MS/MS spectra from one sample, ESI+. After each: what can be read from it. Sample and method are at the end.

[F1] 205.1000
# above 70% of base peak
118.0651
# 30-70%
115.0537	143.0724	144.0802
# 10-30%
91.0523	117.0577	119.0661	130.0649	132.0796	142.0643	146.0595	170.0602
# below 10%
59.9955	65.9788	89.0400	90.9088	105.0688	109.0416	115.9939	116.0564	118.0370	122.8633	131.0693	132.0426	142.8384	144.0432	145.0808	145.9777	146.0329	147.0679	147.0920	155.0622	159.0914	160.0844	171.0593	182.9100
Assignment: Tentatively Tryptophan, NC(Cc1c[nH]c2ccccc12)C(=O)O (C11H12N2O2, [M+H]+). Estimated probability 0.50. RT = 902 s.
Assigned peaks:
  m/z 89.0400 C7H5+
  m/z 91.0523 C7H7+
  m/z 105.0688 C8H9+
  m/z 115.0537 C9H7+ (loss of C2H6N2O2)
  m/z 118.0651 C8H8N+ (loss of C3H5NO2)
  m/z 130.0649 C9H8N+ (loss of C2H5NO2)
  m/z 132.0796 C9H10N+ (loss of C2H3NO2)
  m/z 142.0643 C10H8N+ (loss of CH5NO2)
  m/z 144.0432 C9H6NO+ (loss of C2H7NO)
  m/z 144.0802 C10H10N+ (loss of CH3NO2)
  m/z 146.0595 C9H8NO+ (loss of C2H5NO)
  m/z 159.0914 C10H11N2+ (loss of CH2O2)
  m/z 170.0602 C11H8NO+ (loss of H2O + NH3)
Chance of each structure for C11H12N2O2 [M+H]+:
  Tryptophan, NC(Cc1c[nH]c2ccccc12)C(=O)O 0.50
  other 0.50

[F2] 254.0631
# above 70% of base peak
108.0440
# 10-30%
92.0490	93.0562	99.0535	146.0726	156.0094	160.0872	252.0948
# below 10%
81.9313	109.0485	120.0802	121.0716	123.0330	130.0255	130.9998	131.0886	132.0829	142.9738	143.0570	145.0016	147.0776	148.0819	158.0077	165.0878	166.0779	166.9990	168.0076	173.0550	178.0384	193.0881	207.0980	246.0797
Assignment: Best ion formula, uncertain: C10H12N3O3S+. Estimated probability 0.56. RT = 1071 s.
Assigned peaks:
  m/z 92.0490 C6H6N+
  m/z 99.0535 C4H7N2O+
  m/z 108.0440 C6H6NO+
  m/z 120.0802 C8H10N+
  m/z 130.0255 C3H4N3O3+
  m/z 156.0094 C6H6NO2S+ (loss of C4H6N2O)
  m/z 160.0872 C9H10N3+ (loss of CH2O3S)

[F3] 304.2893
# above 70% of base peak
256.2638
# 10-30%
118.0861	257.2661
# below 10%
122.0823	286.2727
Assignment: Tentatively N,N-bis(2-hydroxyethyl)tridecan-1-amine oxide, CCCCCCCCCCCCC[N+]([O-])(CCO)CCO or a related isomer (C17H37NO3, [M+H]+). Class: Organonitrogen compounds. Estimated probability 0.69. RT = 1430 s.
Assigned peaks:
  m/z 118.0861 C5H12NO2+
  m/z 122.0823 C4H12NO3+
  m/z 256.2638 C16H34NO+ (loss of CH4O2)
  m/z 286.2727 C17H36NO2+ (loss of H2O)
Chance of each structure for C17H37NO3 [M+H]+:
  N,N-bis(2-hydroxyethyl)tridecan-1-amine oxide, CCCCCCCCCCCCC[N+]([O-])(CCO)CCO 0.69
  other 0.31

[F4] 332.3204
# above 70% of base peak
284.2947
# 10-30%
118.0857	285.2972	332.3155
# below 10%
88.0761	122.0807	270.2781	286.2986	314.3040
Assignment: Likely formula C19H41NO3 ([M+H]+, ion C19H42NO3+). Estimated probability 0.79. RT = 1542 s.
Assigned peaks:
  m/z 118.0857 C5H12NO2+
  m/z 122.0807 C4H12NO3+
  m/z 284.2947 C18H38NO+ (loss of CH4O2)
  m/z 314.3040 C19H40NO2+ (loss of H2O)
  m/z 332.3155 C19H42NO3+ (precursor)
Chance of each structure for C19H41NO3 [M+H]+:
  CCCCCCCCCCCCCCC[N+]([O-])(CCO)CCO (in silico) 0.20
  other 0.80

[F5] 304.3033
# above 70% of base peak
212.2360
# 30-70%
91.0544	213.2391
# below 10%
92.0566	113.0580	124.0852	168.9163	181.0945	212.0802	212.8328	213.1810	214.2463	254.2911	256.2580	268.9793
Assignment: Best ion formula, uncertain: C21H38N+. A better scan would help confirm this. Estimated probability 0.71. RT = 1568 s.
Assigned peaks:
  m/z 91.0544 C7H7+
  m/z 212.2360 C14H30N+ (loss of C7H8)

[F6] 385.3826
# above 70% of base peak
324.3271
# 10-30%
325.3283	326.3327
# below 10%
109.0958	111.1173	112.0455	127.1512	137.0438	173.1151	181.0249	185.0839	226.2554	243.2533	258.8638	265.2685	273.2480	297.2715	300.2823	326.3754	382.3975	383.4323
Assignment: Best ion formula, uncertain: C23H49N2O2+. Estimated probability 0.72. RT = 1709 s.
Assigned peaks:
  m/z 324.3271 C21H42NO+ (loss of C2H7NO)
  m/z 326.3754 C22H48N+ (loss of CHNO2)
Chance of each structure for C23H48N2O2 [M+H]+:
  N,N-dimethyl-3-(octadecanoylamino)propan-1-amine oxide, CCCCCCCCCCCCCCCCCC(=O)NCCC[N+](C)(C)[O-] 0.49
  other 0.51

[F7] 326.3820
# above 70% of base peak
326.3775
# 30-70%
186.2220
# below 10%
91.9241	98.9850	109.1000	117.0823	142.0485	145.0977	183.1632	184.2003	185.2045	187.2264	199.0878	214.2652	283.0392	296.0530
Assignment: Tentatively Didecyl-dimethylammonium, CCCCCCCCCC[N+](C)(C)CCCCCCCCCC or a related isomer (C22H48N, [M]+). Estimated probability 0.60. RT = 1733 s.
Assigned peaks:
  m/z 186.2220 C12H28N+
  m/z 326.3775 C22H48N+ (precursor)
Chance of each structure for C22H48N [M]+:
  Didecyl-dimethylammonium, CCCCCCCCCC[N+](C)(C)CCCCCCCCCC 0.47
  other 0.53

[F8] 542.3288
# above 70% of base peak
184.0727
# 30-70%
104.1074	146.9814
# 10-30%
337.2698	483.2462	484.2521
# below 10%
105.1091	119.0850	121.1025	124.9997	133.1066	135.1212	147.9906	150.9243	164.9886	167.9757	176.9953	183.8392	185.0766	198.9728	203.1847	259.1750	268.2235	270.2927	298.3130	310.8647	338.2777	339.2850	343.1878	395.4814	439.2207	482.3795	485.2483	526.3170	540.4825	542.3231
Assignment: Best ion formula, uncertain: C26H50NNaO7P+. Estimated probability 0.87. RT = 1819 s.
Assigned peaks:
  m/z 104.1074 C5H14NO+
  m/z 146.9814 C2H5NaO4P+
  m/z 439.2207 C21H37NaO6P+
  m/z 483.2462 C23H41NaO7P+ (loss of C3H9N)
  m/z 542.3231 C26H50NNaO7P+ (precursor)

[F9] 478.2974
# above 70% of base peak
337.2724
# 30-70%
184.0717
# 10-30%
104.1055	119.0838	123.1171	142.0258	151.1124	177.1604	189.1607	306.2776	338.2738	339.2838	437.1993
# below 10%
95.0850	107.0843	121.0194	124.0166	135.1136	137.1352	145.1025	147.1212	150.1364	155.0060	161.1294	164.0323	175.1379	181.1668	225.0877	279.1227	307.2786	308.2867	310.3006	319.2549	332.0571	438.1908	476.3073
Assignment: Best ion formula, uncertain: C23H45NO7P+. Estimated probability 0.72. RT = 1832 s.
Assigned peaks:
  m/z 95.0850 C7H11+
  m/z 104.1055 C5H14NO+
  m/z 107.0843 C8H11+
  m/z 119.0838 C9H11+
  m/z 123.1171 C9H15+
  m/z 142.0258 C2H9NO4P+
  m/z 145.1025 C11H13+
  m/z 151.1124 C10H15O+
  m/z 164.0323 C8H6NO3+
  m/z 184.0717 C5H15NO4P+
  m/z 306.2776 C20H36NO+
  m/z 337.2724 C21H37O3+

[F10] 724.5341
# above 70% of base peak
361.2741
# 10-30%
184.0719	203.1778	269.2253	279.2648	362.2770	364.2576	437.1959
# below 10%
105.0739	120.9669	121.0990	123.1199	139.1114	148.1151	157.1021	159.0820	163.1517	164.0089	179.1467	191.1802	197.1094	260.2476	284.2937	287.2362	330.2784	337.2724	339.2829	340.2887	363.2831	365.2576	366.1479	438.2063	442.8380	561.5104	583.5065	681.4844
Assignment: Likely formula C41H74NO7P ([M+H]+, ion C41H75NO7P+). Estimated probability 0.78. RT = 1880 s.
Assigned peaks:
  m/z 120.9669 C2H2O4P+
  m/z 121.0990 C9H13+
  m/z 139.1114 C9H15O+
  m/z 157.1021 C12H13+
  m/z 164.0089 C4H7NO4P+
  m/z 184.0719 C5H15NO4P+
  m/z 191.1802 C14H23+
  m/z 203.1778 C15H23+
  m/z 269.2253 C20H29+
  m/z 279.2648 C19H35O+
  m/z 284.2937 C18H38NO+
  m/z 287.2362 C20H31O+
  m/z 330.2784 C22H36NO+
  m/z 337.2724 C21H37O3+
  m/z 361.2741 C23H37O3+
  m/z 364.2576 C18H39NO4P+
  m/z 583.5065 C39H67O3+
  m/z 681.4844 C39H70O7P+ (loss of C2H5N)

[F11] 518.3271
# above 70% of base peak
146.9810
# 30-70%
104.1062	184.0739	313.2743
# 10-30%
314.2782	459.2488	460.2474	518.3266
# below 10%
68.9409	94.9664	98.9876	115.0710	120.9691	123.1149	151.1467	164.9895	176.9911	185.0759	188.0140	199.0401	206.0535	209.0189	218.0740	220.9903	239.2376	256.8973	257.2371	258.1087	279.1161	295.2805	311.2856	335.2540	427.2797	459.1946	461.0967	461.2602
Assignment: A weak lead: LPC 16:0, C24H50NO7P, [M+Na]+. Estimated probability 0.68. RT = 1893 s.
Assigned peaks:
  m/z 104.1062 C5H14NO+
  m/z 120.9691 C2H2O4P+
  m/z 146.9810 C2H5NaO4P+
  m/z 176.9911 C3H7NaO5P+
  m/z 206.0535 C5H14NNaO4P+
  m/z 239.2376 C16H31O+
  m/z 313.2743 C19H37O3+
  m/z 427.2797 C20H44O7P+ (loss of C4H6NNa)
  m/z 459.2488 C21H41NaO7P+ (loss of C3H9N)
  m/z 461.2602 C21H43NaO7P+ (loss of C3H7N)

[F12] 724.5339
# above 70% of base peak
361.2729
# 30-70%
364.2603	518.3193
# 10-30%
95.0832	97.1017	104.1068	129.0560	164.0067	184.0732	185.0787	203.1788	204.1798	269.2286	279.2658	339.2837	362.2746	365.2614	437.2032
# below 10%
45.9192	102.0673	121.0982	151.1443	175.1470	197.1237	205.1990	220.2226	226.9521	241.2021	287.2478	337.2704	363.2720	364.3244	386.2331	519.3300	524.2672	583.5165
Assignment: Best ion formula, uncertain: C41H75NO7P+. Estimated probability 0.80. RT = 1905 s.
Assigned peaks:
  m/z 97.1017 C7H13+
  m/z 104.1068 C5H14NO+
  m/z 175.1470 C13H19+
  m/z 185.0787 C9H13O4+
  m/z 203.1788 C15H23+
  m/z 269.2286 C20H29+
  m/z 279.2658 C19H35O+
  m/z 337.2704 C21H37O3+
  m/z 361.2729 C23H37O3+
  m/z 518.3193 C26H49NO7P+
  m/z 583.5165 C36H72O3P+

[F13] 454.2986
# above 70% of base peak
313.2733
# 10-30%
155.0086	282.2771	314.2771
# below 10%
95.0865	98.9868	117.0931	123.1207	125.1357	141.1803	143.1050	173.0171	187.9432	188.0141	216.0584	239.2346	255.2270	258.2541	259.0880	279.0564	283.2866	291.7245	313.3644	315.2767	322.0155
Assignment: Probably LPE 16:0, C21H44NO7P, as [M+H]+. Estimated probability 0.81. RT = 1936 s.
Assigned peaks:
  m/z 155.0086 C3H8O5P+
  m/z 239.2346 C16H31O+
  m/z 282.2771 C18H36NO+
  m/z 313.2733 C19H37O3+

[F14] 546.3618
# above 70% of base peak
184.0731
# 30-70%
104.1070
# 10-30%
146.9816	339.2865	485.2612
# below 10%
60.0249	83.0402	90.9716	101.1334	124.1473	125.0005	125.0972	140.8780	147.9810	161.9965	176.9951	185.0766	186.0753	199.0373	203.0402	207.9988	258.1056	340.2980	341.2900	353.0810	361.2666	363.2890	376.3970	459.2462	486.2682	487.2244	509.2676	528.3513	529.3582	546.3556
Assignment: A weak lead: LPC 20:3, C28H52NO7P, [M+H]+. Estimated probability 0.69. RT = 1939 s.
Assigned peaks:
  m/z 104.1070 C5H14NO+
  m/z 339.2865 C21H39O3+
  m/z 546.3556 C28H53NO7P+ (precursor)

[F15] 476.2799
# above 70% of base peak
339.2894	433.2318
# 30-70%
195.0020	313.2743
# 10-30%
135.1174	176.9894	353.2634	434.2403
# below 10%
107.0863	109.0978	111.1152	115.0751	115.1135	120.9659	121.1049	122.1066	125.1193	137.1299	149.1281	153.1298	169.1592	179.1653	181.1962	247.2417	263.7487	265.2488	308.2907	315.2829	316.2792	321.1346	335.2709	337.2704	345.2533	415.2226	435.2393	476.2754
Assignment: Probably LPE 16:0, C21H44NO7P, as [M+Na]+. This ion alone may not settle the call. Estimated probability 0.74. RT = 1942 s.
Assigned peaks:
  m/z 107.0863 C8H11+
  m/z 111.1152 C8H15+
  m/z 115.0751 C6H11O2+
  m/z 135.1174 C10H15+
  m/z 169.1592 C11H21O+
  m/z 181.1962 C13H25+
  m/z 195.0020 C3H9NaO6P+
  m/z 313.2743 C19H37O3+
  m/z 335.2709 C18H40O3P+
  m/z 337.2704 C19H38NaO3+
  m/z 339.2894 C19H40NaO3+
  m/z 353.2634 C19H38NaO4+
  m/z 415.2226 C19H37NaO6P+ (loss of C2H7NO)
  m/z 433.2318 C19H39NaO7P+ (loss of C2H5N)
  m/z 476.2754 C21H44NNaO7P+ (precursor)

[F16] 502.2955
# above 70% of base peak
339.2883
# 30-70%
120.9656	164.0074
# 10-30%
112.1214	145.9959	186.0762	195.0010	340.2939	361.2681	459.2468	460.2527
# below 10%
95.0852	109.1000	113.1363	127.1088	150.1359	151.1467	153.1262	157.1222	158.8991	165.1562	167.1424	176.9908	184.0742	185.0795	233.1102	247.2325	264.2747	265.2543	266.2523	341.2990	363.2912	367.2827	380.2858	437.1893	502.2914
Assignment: A weak lead: LPE 18:1, C23H46NO7P, [M+Na]+. This ion alone may not settle the call. Estimated probability 0.68. RT = 1949 s.
Assigned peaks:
  m/z 95.0852 C7H11+
  m/z 145.9959 C2H6NNaO3P+
  m/z 157.1222 C9H17O2+
  m/z 164.0074 C2H8NNaO4P+
  m/z 167.1424 C11H19O+
  m/z 176.9908 C3H7NaO5P+
  m/z 186.0762 C8H12NO4+
  m/z 265.2543 C18H33O+
  m/z 361.2681 C21H38NaO3+
  m/z 459.2468 C21H41NaO7P+ (loss of C2H5N)
  m/z 502.2914 C23H46NNaO7P+ (precursor)

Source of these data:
Organism: Homo sapiens
Mass spectrometer: maXis
Study design: Sputum samples from people with cystic fibrosis are compared with samples from non-CF (healthy) individuals by LC-MS/MS on a maXis instrument. The design supports a comparison of disease groups.
This injection: clinical group: cystic fibrosis; method: maXis instrument, HPLC; material: sputum
Title: CF sputum HPLC CF v non-CF maxis
Tags: Cystic Fibrosis
